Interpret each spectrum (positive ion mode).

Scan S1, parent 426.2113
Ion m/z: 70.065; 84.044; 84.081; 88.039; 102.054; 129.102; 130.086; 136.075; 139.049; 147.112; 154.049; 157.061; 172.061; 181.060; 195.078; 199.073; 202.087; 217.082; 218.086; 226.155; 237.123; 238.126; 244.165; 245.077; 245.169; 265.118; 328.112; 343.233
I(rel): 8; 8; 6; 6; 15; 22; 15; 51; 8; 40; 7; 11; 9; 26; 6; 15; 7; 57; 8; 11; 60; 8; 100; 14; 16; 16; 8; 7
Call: Low-mass fragments fit 157.061 C6H9N2O3+, 147.112 C6H15N2O2+, 139.049 C6H7N2O2+, 130.086 C6H12NO2+, 102.054 C4H8NO2+, 88.039 C3H6NO2+, 84.081 C5H10N+, 84.044 C4H6NO+, 70.065 C4H8N+. Formula: undetermined. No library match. Eluted at 2.5 min.

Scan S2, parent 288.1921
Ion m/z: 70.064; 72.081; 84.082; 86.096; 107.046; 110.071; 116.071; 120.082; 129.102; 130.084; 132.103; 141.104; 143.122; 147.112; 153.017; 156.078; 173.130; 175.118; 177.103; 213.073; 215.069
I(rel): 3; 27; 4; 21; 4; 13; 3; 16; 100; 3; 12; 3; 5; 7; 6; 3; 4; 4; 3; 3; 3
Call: Ion C13H26N3O4+, likely [M+H]+ of C13H25N3O4; structure open. This scan alone may not settle the call. Eluted at 2.5 min.
Chance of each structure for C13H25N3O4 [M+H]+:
0.07 Gly-Ile-Val, CCC(C)C(NC(=O)CN)C(=O)NC(C(=O)O)C(C)C
0.05 Gly-Val-Ile, CCC(C)C(NC(=O)C(NC(=O)CN)C(C)C)C(=O)O
0.88 not listed
Assigned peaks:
153.017 C7H5O4+
147.112 C6H15N2O2+
110.071 C5H8N3+
86.096 C5H12N+
72.081 C4H10N+

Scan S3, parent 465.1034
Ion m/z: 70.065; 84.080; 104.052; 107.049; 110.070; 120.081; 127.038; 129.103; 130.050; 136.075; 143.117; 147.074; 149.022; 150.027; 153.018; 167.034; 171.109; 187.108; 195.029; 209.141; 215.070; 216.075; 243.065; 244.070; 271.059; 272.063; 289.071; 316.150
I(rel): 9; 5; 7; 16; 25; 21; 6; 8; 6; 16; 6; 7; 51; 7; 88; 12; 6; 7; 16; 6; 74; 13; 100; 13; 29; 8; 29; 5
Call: Precursor loses C6H8O6 to 289.071. Low-mass fragments fit 143.117 C7H15N2O+, 130.050 C5H8NO3+, 127.038 C6H7O3+, 110.070 C5H8N3+, 107.049 C7H7O+, 84.080 C5H10N+, 70.065 C4H8N+. Formula: undetermined. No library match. Eluted at 2.5 min.

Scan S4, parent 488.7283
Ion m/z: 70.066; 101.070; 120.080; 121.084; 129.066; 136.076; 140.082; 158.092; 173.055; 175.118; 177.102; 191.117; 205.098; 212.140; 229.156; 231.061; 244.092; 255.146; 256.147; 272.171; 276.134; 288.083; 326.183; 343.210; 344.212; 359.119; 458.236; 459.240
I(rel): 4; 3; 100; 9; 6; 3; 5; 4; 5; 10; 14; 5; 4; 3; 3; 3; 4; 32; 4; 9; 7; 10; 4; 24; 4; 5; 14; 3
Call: Low-mass fragments fit 173.055 C6H9N2O4+, 129.066 C5H9N2O2+. Formula: undetermined. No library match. Eluted at 2.5 min.

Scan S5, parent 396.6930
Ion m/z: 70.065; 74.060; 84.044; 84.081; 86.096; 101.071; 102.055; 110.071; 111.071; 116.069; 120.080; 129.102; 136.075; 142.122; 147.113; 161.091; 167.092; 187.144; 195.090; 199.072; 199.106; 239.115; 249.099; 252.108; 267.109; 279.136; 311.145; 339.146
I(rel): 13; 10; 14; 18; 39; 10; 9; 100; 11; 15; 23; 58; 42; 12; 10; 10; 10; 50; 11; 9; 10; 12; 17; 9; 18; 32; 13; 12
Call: Low-mass fragments fit 167.092 C7H11N4O+, 161.091 C6H13N2O3+, 147.113 C6H15N2O2+, 142.122 C8H16NO+, 110.071 C5H8N3+, 102.055 C4H8NO2+, 101.071 C4H9N2O+, 86.096 C5H12N+, 84.081 C5H10N+, 84.044 C4H6NO+, 74.060 C3H8NO+, 70.065 C4H8N+. Formula: undetermined. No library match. Eluted at 2.6 min.

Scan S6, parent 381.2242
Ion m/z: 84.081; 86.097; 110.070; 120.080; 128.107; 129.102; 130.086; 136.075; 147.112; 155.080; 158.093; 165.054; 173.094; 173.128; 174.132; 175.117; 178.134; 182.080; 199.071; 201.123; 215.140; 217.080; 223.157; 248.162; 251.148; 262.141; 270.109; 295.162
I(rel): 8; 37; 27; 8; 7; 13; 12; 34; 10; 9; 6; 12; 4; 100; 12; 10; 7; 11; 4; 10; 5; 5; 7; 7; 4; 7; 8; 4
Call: Low-mass fragments fit 173.128 C8H17N2O2+, 147.112 C6H15N2O2+, 130.086 C6H12NO2+, 128.107 C7H14NO+, 86.097 C5H12N+. Formula: undetermined. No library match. Eluted at 2.6 min.

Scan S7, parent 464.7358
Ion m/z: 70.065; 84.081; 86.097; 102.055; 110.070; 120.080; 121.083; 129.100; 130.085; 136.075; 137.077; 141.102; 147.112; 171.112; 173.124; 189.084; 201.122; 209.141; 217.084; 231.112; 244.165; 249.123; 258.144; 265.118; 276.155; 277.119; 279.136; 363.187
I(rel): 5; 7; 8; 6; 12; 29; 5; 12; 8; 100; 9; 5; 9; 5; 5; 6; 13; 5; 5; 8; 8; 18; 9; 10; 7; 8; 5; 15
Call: Low-mass fragments fit 147.112 C6H15N2O2+, 141.102 C7H13N2O+, 136.075 C8H10NO+, 102.055 C4H8NO2+, 84.081 C5H10N+, 70.065 C4H8N+. Formula: undetermined. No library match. Eluted at 2.6 min.

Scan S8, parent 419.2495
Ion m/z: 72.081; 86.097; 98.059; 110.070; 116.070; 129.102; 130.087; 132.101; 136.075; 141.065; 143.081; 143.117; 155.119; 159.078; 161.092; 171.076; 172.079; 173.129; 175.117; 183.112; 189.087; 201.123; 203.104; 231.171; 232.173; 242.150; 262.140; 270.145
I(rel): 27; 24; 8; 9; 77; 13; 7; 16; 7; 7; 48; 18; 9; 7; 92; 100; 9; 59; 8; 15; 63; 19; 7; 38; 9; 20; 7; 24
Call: Tentatively CC(C)CC(NC(=O)C(NC(=O)C(NC(=O)C(N)CO)C(C)O)C(C)C)C(=O)O or a related isomer (C18H34N4O7, [M+H]+). Likely class: Carboxylic acids and derivatives. Eluted at 2.6 min.
Chance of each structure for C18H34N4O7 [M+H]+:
0.22 CC(C)CC(NC(=O)C(NC(=O)C(NC(=O)C(N)CO)C(C)O)C(C)C)C(=O)O
0.04 CCC(C)C(NC(=O)C(NC(=O)C(NC(=O)C(N)CO)C(C)O)C(C)C)C(=O)O (in silico)
0.74 not listed
Assigned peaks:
270.145 C14H22O5+•
262.140 C10H20N3O5+
242.150 C11H20N3O3+
201.123 C9H17N2O3+
189.087 C7H13N2O4+
183.112 C9H15N2O2+
173.129 C8H17N2O2+
171.076 C7H11N2O3+
161.092 C6H13N2O3+
143.117 C7H15N2O+
143.081 C6H11N2O2+
141.065 C6H9N2O2+
136.075 C8H10NO+
116.070 C5H10NO2+
110.070 C5H8N3+
98.059 C5H8NO+
86.097 C5H12N+
72.081 C4H10N+

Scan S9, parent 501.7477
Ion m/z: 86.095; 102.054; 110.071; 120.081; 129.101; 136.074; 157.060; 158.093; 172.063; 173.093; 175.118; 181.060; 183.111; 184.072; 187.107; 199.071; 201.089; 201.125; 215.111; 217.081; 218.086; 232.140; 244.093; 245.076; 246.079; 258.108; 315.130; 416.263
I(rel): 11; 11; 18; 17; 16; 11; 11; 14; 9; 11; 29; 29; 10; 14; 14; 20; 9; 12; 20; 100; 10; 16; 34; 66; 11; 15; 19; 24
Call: Low-mass fragments fit 157.060 C6H9N2O3+, 110.071 C5H8N3+. Formula: undetermined. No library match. Eluted at 2.6 min.

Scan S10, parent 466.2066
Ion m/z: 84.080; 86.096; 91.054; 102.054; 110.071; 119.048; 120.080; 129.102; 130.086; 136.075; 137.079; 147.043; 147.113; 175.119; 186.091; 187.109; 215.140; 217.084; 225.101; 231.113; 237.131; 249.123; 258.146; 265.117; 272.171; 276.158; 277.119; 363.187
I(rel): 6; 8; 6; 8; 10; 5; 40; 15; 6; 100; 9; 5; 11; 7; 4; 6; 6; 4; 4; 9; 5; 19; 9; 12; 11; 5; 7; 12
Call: Low-mass fragments fit 147.113 C6H15N2O2+, 136.075 C8H10NO+, 130.086 C6H12NO2+, 110.071 C5H8N3+, 102.054 C4H8NO2+, 91.054 C7H7+, 86.096 C5H12N+, 84.080 C5H10N+. Formula: undetermined. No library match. Eluted at 2.6 min.

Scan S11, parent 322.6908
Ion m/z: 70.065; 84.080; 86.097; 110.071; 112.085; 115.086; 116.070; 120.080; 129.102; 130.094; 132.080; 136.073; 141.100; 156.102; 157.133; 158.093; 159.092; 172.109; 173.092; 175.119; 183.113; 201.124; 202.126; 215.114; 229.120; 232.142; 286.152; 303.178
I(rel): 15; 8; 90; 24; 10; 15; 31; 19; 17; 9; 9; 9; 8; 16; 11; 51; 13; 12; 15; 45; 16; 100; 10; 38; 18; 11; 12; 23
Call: Low-mass fragments fit 116.070 C5H10NO2+, 115.086 C5H11N2O+, 110.071 C5H8N3+, 86.097 C5H12N+, 70.065 C4H8N+. Formula: undetermined. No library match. Eluted at 2.7 min.

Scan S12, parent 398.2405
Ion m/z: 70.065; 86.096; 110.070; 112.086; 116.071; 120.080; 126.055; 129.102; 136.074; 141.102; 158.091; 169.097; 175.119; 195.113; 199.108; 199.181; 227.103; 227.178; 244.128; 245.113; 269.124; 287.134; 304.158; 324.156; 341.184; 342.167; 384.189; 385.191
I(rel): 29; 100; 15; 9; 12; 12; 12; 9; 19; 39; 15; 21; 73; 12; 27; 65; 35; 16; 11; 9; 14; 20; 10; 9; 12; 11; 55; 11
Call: Low-mass fragments fit 169.097 C8H13N2O2+, 141.102 C7H13N2O+, 126.055 C6H8NO2+, 112.086 C5H10N3+, 86.096 C5H12N+, 70.065 C4H8N+. Formula: undetermined. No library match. Eluted at 2.7 min.

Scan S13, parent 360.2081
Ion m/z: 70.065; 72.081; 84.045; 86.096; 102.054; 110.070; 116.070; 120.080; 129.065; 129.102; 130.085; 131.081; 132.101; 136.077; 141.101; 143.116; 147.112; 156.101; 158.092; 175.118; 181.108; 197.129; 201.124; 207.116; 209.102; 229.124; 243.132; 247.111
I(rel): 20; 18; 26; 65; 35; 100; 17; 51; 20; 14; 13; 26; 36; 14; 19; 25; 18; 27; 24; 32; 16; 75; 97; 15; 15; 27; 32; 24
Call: Low-mass fragments fit 158.092 C6H12N3O2+, 156.101 C8H14NO2+, 147.112 C6H15N2O2+, 131.081 C5H11N2O2+, 129.065 C5H9N2O2+, 116.070 C5H10NO2+, 110.070 C5H8N3+, 102.054 C4H8NO2+, 86.096 C5H12N+, 84.045 C4H6NO+, 72.081 C4H10N+, 70.065 C4H8N+. Formula: undetermined. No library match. Eluted at 2.7 min.

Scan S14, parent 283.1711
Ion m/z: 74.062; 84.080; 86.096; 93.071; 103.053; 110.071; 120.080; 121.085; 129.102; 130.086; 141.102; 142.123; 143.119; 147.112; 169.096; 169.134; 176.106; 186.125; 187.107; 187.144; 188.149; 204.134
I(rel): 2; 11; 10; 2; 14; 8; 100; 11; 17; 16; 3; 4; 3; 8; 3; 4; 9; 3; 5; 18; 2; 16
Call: Low-mass fragments fit 110.071 C5H8N3+. Formula: undetermined. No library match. Eluted at 2.7 min.

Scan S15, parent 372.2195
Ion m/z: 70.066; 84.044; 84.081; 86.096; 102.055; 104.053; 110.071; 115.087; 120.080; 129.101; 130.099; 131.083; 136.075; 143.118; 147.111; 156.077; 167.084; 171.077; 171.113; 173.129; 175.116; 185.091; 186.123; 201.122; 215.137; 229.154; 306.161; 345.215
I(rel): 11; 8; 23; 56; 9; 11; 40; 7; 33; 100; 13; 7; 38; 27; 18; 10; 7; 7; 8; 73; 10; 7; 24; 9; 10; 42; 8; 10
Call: Low-mass fragments fit 143.118 C7H15N2O+, 110.071 C5H8N3+, 102.055 C4H8NO2+, 86.096 C5H12N+, 84.081 C5H10N+, 84.044 C4H6NO+, 70.066 C4H8N+. Formula: undetermined. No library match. Eluted at 2.7 min.

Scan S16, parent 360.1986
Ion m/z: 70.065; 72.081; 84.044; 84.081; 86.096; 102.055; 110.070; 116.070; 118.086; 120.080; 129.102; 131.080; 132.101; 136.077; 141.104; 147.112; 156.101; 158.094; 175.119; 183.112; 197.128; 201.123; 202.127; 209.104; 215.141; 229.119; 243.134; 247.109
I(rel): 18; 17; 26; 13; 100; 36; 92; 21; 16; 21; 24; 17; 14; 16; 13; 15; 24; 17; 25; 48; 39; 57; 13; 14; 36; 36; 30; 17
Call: Low-mass fragments fit 147.112 C6H15N2O2+, 118.086 C5H12NO2+, 116.070 C5H10NO2+, 102.055 C4H8NO2+, 86.096 C5H12N+, 84.081 C5H10N+, 84.044 C4H6NO+, 72.081 C4H10N+, 70.065 C4H8N+. Formula: undetermined. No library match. Eluted at 2.7 min.

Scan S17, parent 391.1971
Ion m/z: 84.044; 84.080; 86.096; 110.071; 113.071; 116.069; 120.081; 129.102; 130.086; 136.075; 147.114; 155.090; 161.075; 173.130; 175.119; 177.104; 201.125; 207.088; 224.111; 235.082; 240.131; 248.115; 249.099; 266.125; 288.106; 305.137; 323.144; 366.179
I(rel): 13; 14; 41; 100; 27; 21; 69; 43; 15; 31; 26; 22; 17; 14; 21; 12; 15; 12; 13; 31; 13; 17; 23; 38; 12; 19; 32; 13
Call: Low-mass fragments fit 130.086 C6H12NO2+, 113.071 C5H9N2O+, 110.071 C5H8N3+, 86.096 C5H12N+, 84.080 C5H10N+, 84.044 C4H6NO+. Formula: undetermined. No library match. Eluted at 2.8 min.

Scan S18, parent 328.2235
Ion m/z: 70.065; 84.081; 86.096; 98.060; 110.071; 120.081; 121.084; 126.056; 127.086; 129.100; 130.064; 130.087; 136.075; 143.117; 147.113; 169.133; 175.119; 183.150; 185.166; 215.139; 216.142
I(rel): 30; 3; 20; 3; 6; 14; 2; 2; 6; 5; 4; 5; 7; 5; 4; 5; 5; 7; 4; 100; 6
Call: Tentatively Ile-Pro-Val, CCC(C)C(N)C(=O)N1CCCC1C(=O)NC(C(=O)O)C(C)C or a related isomer (C16H29N3O4, [M+H]+). Eluted at 2.8 min.
Chance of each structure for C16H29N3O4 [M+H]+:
0.27 Leu-Pro-Val, CC(C)CC(N)C(=O)N1CCCC1C(=O)NC(C(=O)O)C(C)C
0.23 Ile-Pro-Val, CCC(C)C(N)C(=O)N1CCCC1C(=O)NC(C(=O)O)C(C)C
0.50 not listed
Assigned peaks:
215.139 C10H19N2O3+
169.133 C9H17N2O+
143.117 C7H15N2O+
136.075 C8H10NO+
130.087 C6H12NO2+
127.086 C6H11N2O+
110.071 C5H8N3+
86.096 C5H12N+
70.065 C4H8N+

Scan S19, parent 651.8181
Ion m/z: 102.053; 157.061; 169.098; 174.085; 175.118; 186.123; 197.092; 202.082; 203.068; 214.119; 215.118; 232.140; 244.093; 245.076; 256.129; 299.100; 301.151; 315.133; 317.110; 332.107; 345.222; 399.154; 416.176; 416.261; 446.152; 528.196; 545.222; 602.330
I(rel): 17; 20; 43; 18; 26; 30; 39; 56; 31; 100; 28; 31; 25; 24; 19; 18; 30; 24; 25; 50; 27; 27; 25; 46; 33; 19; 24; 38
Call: Low-mass fragments fit 157.061 C6H9N2O3+. Formula: undetermined. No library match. Eluted at 2.8 min.

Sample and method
Organism: Mus musculus
Mass spectrometer: impact
Study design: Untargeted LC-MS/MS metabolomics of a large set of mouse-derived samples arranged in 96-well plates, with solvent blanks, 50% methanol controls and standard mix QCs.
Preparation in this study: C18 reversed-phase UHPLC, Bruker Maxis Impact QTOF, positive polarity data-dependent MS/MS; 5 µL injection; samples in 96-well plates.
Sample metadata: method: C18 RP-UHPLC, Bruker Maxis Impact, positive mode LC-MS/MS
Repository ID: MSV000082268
